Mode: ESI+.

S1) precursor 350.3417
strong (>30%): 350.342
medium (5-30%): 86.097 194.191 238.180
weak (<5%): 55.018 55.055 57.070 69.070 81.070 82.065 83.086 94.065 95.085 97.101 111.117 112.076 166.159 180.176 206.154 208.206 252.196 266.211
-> Ion formula probably C23H44NO+. Estimated probability 0.68. Retention time: 470 s.
Ranked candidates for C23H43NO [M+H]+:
- N-pent-4-enyloctadec-9-enamide, C=CCCCNC(=O)CCCCCCCC=CCCCCCCCC: 0.07
- N-pentan-3-yloctadeca-9,12-dienamide, CCCCCC=CCC=CCCCCCCCC(=O)NC(CC)CC: 0.03
- none of these: 0.90
Assigned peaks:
- m/z 350.342 precursor
- m/z 208.206 C14H26N+ (loss of C9H18O)
- m/z 194.191 C13H24N+ (loss of C10H20O)
- m/z 180.176 C12H22N+ (loss of C11H22O)
- m/z 166.159 C11H20N+ (loss of C12H24O)
- m/z 112.076 C6H10NO+
- m/z 111.117 C8H15+
- m/z 97.101 C7H13+
- m/z 95.085 C7H11+
- m/z 94.065 C6H8N+
- m/z 86.097 C5H12N+
- m/z 83.086 C6H11+
- m/z 82.065 C5H8N+
- m/z 81.070 C6H9+
- m/z 69.070 C5H9+
- m/z 57.070 C4H9+
- m/z 55.055 C4H7+
- m/z 55.018 C3H3O+

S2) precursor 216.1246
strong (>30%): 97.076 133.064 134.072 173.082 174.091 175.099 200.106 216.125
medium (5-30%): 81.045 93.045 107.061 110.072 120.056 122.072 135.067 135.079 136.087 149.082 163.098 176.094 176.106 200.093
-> The ion is C11H14N5+. A better scan would help confirm this. Estimated probability 0.98. Retention time: 472 s.
Assigned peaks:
- m/z 216.125 precursor
- m/z 200.106 C11H12N4+•
- m/z 200.093 C10H10N5+ (loss of CH4)
- m/z 176.106 C9H12N4+•
- m/z 175.099 C9H11N4+ (loss of C2H3N)
- m/z 174.091 C9H10N4+•
- m/z 173.082 C9H9N4+ (loss of C2H5N)
- m/z 163.098 C8H11N4+ (loss of C3H3N)
- m/z 149.082 C7H9N4+ (loss of C4H5N)
- m/z 136.087 C7H10N3+ (loss of C4H4N2)
- m/z 135.079 C7H9N3+•
- m/z 135.067 C6H7N4+ (loss of C5H7N)
- m/z 134.072 C7H8N3+ (loss of C4H6N2)
- m/z 133.064 C7H7N3+•
- m/z 122.072 C6H8N3+ (loss of C5H6N2)
- m/z 120.056 C6H6N3+ (loss of C5H8N2)
- m/z 110.072 C5H8N3+ (loss of C6H6N2)
- m/z 107.061 C6H7N2+ (loss of C5H7N3)
- m/z 97.076 C5H9N2+ (loss of C6H5N3)
- m/z 93.045 C5H5N2+ (loss of C6H9N3)
- m/z 81.045 C4H5N2+ (loss of C7H9N3)

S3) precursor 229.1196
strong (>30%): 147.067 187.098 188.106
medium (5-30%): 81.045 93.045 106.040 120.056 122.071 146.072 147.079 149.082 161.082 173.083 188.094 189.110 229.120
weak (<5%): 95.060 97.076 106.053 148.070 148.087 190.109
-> Ion formula probably C11H13N6+. Estimated probability 0.57. Retention time: 472 s.
Assigned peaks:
- m/z 229.120 precursor
- m/z 188.106 C10H12N4+•
- m/z 188.094 C9H10N5+ (loss of C2H3N)
- m/z 187.098 C10H11N4+ (loss of CH2N2)
- m/z 173.083 C9H9N4+ (loss of C2H4N2)
- m/z 161.082 C8H9N4+ (loss of C3H4N2)
- m/z 149.082 C7H9N4+ (loss of C4H4N2)
- m/z 148.087 C8H10N3+ (loss of C3H3N3)
- m/z 147.079 C8H9N3+•
- m/z 147.067 C7H7N4+ (loss of C4H6N2)
- m/z 146.072 C8H8N3+ (loss of C3H5N3)
- m/z 122.071 C6H8N3+ (loss of C5H5N3)
- m/z 120.056 C6H6N3+ (loss of C5H7N3)
- m/z 106.040 C5H4N3+ (loss of C6H9N3)
- m/z 97.076 C5H9N2+ (loss of C6H4N4)
- m/z 95.060 C5H7N2+ (loss of C6H6N4)
- m/z 93.045 C5H5N2+ (loss of C6H8N4)
- m/z 81.045 C4H5N2+ (loss of C7H8N4)

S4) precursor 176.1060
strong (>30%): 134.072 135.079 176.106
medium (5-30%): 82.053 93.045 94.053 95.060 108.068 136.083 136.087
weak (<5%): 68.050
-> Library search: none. Formula: undetermined. Fragments with one fitting formula: 136.087 C7H10N3+, 134.072 C7H8N3+. Retention time: 472 s.

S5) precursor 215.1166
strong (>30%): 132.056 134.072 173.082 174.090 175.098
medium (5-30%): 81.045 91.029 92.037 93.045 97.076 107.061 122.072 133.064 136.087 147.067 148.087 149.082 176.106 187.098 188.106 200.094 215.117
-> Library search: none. Formula: undetermined. Mass differences fit HCN to 188.106. Fragments with one fitting formula: 173.082 C9H9N4+, 149.082 C7H9N4+, 148.087 C8H10N3+, 147.067 C7H7N4+, 107.061 C6H7N2+, 97.076 C5H9N2+, 93.045 C5H5N2+, 91.029 C5H3N2+, 81.045 C4H5N2+. Retention time: 473 s.

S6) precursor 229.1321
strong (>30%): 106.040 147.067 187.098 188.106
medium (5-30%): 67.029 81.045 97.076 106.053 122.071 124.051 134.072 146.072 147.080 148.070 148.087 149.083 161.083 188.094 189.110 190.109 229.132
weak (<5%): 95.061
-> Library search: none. Formula: undetermined. Fragments with one fitting formula: 161.083 C8H9N4+, 97.076 C5H9N2+, 81.045 C4H5N2+, 67.029 C3H3N2+. Retention time: 478 s.

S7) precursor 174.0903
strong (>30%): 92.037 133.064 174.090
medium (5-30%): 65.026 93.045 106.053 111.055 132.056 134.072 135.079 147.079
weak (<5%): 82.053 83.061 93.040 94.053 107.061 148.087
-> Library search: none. Formula: undetermined. Mass differences fit HCN to 147.079. Fragments with one fitting formula: 134.072 C7H8N3+, 132.056 C7H6N3+. Retention time: 483 s.

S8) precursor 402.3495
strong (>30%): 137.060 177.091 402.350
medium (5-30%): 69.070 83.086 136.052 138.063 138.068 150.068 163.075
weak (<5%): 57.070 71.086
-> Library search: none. Formula: undetermined. Fragments with one fitting formula: 137.060 C8H9O2+, 83.086 C6H11+, 69.070 C5H9+. Retention time: 484 s.

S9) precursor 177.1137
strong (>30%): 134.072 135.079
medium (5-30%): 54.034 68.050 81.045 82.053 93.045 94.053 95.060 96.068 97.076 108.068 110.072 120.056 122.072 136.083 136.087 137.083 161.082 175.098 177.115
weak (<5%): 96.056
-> C9H13N4+; most likely C9H12N4 as [M+H]+. No structure assigned. A better scan would help confirm this. Estimated probability 0.83. Retention time: 486 s.
Assigned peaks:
- m/z 177.115 precursor
- m/z 161.082 C8H9N4+ (loss of CH4)
- m/z 137.083 C6H9N4+ (loss of C3H4)
- m/z 136.087 C7H10N3+ (loss of C2H3N)
- m/z 135.079 C7H9N3+•
- m/z 134.072 C7H8N3+ (loss of C2H5N)
- m/z 122.072 C6H8N3+ (loss of C3H5N)
- m/z 120.056 C6H6N3+ (loss of C3H7N)
- m/z 110.072 C5H8N3+ (loss of C4H5N)
- m/z 97.076 C5H9N2+ (loss of C4H4N2)
- m/z 95.060 C5H7N2+ (loss of C4H6N2)
- m/z 94.053 C5H6N2+•
- m/z 93.045 C5H5N2+ (loss of C4H8N2)
- m/z 81.045 C4H5N2+ (loss of C5H8N2)
- m/z 68.050 C4H6N+ (loss of C5H7N3)
- m/z 54.034 C3H4N+ (loss of C6H9N3)

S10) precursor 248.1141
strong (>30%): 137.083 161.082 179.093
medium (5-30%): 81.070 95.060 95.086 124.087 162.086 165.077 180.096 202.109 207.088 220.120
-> Ion formula probably C11H14N5O2+. Estimated probability 0.61. Retention time: 490 s.
Assigned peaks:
- m/z 220.120 C10H14N5O+ (loss of CO)
- m/z 207.088 C9H11N4O2+ (loss of C2H3N)
- m/z 202.109 C10H12N5+ (loss of CH2O2)
- m/z 179.093 C8H11N4O+ (loss of C3H3NO)
- m/z 165.077 C7H9N4O+ (loss of C4H5NO)
- m/z 161.082 C8H9N4+ (loss of C3H5NO2)
- m/z 137.083 C6H9N4+ (loss of C5H5NO2)
- m/z 124.087 C6H10N3+ (loss of C5H4N2O2)
- m/z 95.086 C7H11+ (loss of C4H3N5O2)
- m/z 95.060 C5H7N2+ (loss of C6H7N3O2)
- m/z 81.070 C6H9+ (loss of C5H5N5O2)

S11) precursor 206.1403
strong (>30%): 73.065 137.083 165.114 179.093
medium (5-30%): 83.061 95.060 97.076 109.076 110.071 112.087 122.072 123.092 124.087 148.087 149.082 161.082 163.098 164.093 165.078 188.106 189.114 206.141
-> Ion formula probably C10H16N5+. Estimated probability 0.68. Retention time: 491 s.
Assigned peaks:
- m/z 206.141 precursor
- m/z 189.114 C10H13N4+ (loss of NH3)
- m/z 188.106 C10H12N4+•
- m/z 165.114 C8H13N4+ (loss of C2H3N)
- m/z 164.093 C7H10N5+ (loss of C3H6)
- m/z 163.098 C8H11N4+ (loss of C2H5N)
- m/z 161.082 C8H9N4+ (loss of C2H7N)
- m/z 149.082 C7H9N4+ (loss of C3H7N)
- m/z 148.087 C8H10N3+ (loss of C2H6N2)
- m/z 137.083 C6H9N4+ (loss of C4H7N)
- m/z 124.087 C6H10N3+ (loss of C4H6N2)
- m/z 123.092 C7H11N2+ (loss of C3H5N3)
- m/z 122.072 C6H8N3+ (loss of C4H8N2)
- m/z 112.087 C5H10N3+ (loss of C5H6N2)
- m/z 110.071 C5H8N3+ (loss of C5H8N2)
- m/z 109.076 C6H9N2+ (loss of C4H7N3)
- m/z 97.076 C5H9N2+ (loss of C5H7N3)
- m/z 95.060 C5H7N2+ (loss of C5H9N3)
- m/z 83.061 C4H7N2+ (loss of C6H9N3)

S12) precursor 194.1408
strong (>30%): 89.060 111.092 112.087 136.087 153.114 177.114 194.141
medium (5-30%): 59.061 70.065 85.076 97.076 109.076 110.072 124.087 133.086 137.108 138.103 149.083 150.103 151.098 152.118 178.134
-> The ion is C9H16N5+. A better scan would help confirm this. Estimated probability 0.95. Retention time: 492 s.
Assigned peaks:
- m/z 194.141 precursor
- m/z 153.114 C7H13N4+ (loss of C2H3N)
- m/z 152.118 C8H14N3+ (loss of CH2N2)
- m/z 151.098 C7H11N4+ (loss of C2H5N)
- m/z 150.103 C8H12N3+ (loss of CH4N2)
- m/z 149.083 C7H9N4+ (loss of C2H7N)
- m/z 138.103 C7H12N3+ (loss of C2H4N2)
- m/z 137.108 C8H13N2+ (loss of CH3N3)
- m/z 136.087 C7H10N3+ (loss of C2H6N2)
- m/z 124.087 C6H10N3+ (loss of C3H6N2)
- m/z 112.087 C5H10N3+ (loss of C4H6N2)
- m/z 111.092 C6H11N2+ (loss of C3H5N3)
- m/z 110.072 C5H8N3+ (loss of C4H8N2)
- m/z 109.076 C6H9N2+ (loss of C3H7N3)
- m/z 97.076 C5H9N2+ (loss of C4H7N3)
- m/z 85.076 C4H9N2+ (loss of C5H7N3)
- m/z 70.065 C4H8N+ (loss of C5H8N4)
- m/z 59.061 C2H7N2+ (loss of C7H9N3)

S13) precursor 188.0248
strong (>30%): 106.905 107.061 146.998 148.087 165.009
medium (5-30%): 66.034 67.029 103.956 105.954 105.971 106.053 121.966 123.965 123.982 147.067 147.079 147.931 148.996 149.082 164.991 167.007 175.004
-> Reads as iron adduct ion (FeC5H12N2O2+). Estimated probability 0.65. Retention time: 493 s.

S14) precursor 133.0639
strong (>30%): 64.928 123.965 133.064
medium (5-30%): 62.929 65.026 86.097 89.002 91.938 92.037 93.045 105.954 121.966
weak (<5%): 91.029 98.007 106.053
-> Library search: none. Formula: undetermined. Fragments with one fitting formula: 93.045 C5H5N2+, 86.097 C5H12N+. Retention time: 494 s.

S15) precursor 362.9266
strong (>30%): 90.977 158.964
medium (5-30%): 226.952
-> Reads as salt cluster ion (C5H5O10Na6+). Estimated probability 0.94. Retention time: 495 s.

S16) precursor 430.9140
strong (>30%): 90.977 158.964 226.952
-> Reads as salt cluster ion (C6H6O12Na7+). Estimated probability 0.84. Retention time: 496 s.

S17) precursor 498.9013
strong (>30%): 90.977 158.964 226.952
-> Reads as salt cluster ion (C7H3O10F6Na6+). Estimated probability 0.96. Retention time: 496 s.

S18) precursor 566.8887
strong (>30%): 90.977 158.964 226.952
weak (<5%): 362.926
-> Likely inorganic or metal-containing ion. Estimated probability 0.80. Retention time: 496 s.

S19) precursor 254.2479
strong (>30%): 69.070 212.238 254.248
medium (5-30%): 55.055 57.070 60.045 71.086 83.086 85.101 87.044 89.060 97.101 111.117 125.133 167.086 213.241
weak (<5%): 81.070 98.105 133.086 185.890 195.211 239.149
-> C16H32NO+; most likely C16H31NO as [M+H]+. No structure assigned. Estimated probability 0.80. Retention time: 497 s.
Assigned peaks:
- m/z 254.248 precursor
- m/z 212.238 C14H30N+ (loss of C2H2O)
- m/z 195.211 C14H27+ (loss of C2H5NO)
- m/z 125.133 C9H17+ (loss of C7H15NO)
- m/z 111.117 C8H15+ (loss of C8H17NO)
- m/z 97.101 C7H13+ (loss of C9H19NO)
- m/z 85.101 C6H13+ (loss of C10H19NO)
- m/z 83.086 C6H11+ (loss of C10H21NO)
- m/z 81.070 C6H9+ (loss of C10H23NO)
- m/z 71.086 C5H11+ (loss of C11H21NO)
- m/z 69.070 C5H9+ (loss of C11H23NO)
- m/z 60.045 C2H6NO+ (loss of C14H26)
- m/z 57.070 C4H9+ (loss of C12H23NO)
- m/z 55.055 C4H7+ (loss of C12H25NO)

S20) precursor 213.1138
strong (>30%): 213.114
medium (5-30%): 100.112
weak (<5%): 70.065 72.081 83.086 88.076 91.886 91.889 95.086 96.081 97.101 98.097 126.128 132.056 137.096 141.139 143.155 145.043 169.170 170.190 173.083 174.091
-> Ion formula probably C12H13N4+. A better scan would help confirm this. Retention time: 497 s.

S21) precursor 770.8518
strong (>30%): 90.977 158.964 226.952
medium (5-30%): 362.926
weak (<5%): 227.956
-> Reads as salt cluster ion (C11H11O22Na12+). A better scan would help confirm this. Estimated probability 0.83. Retention time: 497 s.

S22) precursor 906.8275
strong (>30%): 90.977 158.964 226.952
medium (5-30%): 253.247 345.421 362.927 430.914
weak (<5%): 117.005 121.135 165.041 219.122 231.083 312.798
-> Reads as salt cluster ion (C13H9O22F6Na12+). A better scan would help confirm this. Estimated probability 0.70. Retention time: 498 s.

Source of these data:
Organism: Homo sapiens
MS platform: Q Exactive
Study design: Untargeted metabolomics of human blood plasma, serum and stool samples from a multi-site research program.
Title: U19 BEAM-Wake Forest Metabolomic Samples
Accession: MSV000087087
